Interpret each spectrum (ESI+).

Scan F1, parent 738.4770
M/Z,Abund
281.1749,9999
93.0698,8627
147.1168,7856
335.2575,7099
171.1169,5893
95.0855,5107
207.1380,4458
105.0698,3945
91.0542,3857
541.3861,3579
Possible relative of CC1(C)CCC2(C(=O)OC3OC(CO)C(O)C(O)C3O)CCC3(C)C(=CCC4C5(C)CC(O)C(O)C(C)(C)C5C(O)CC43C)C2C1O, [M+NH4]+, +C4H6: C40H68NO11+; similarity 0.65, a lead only. Candidate ion formulas, none certain: C40H68NO11+ 0.20. Low-mass fragments fit 171.1169 C13H15+, 147.1168 C11H15+, 105.0698 C8H9+, 95.0855 C7H11+, 93.0698 C7H9+, 91.0542 C7H7+. Commonly read as 91.0542 (benzyl or tropylium), though other structures fit. Eluted at 14.7 min.

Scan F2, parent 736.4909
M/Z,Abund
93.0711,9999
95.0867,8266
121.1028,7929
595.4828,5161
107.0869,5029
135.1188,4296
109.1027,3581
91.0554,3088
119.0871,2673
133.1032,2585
Composition C41H71NO8P+; not identified further. Eluted at 15.1 min.

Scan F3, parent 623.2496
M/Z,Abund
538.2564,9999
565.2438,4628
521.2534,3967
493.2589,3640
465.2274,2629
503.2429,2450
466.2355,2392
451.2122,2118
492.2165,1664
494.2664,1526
Candidate ion formulas, none certain: C34H39O11+ 0.74. If right, neutral C34H38O11, [M+H]+. Under C34H39O11+: fragments: 565.2438 C32H37O9+, 521.2534 C31H37O7+, 503.2429 C31H35O6+, 493.2589 C30H37O6+, 465.2274 C28H33O6+, 451.2122 C27H31O6+. Eluted at 14.7 min.

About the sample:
Sample origin: Piper
Acquired on: Orbitrap ID-X
Preparation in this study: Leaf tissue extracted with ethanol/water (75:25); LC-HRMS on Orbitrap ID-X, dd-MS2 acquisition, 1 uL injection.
Material: leaf
Method: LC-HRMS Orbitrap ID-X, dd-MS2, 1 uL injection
Extract: ethanol/water 75:25
Data set: Piper Plants LC-HRMS Screening
Keywords: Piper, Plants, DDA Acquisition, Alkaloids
